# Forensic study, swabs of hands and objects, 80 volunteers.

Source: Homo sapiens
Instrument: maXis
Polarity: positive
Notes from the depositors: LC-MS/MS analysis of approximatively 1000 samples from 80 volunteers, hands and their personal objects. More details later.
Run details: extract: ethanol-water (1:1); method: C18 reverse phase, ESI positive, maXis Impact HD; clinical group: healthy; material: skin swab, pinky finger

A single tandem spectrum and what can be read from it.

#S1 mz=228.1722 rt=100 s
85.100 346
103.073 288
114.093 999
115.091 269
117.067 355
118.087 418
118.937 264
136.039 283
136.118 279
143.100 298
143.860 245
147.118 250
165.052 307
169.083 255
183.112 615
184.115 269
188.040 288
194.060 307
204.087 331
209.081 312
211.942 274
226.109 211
Small ions: 118.087 C5H12NO2+, 85.100 C6H13+.
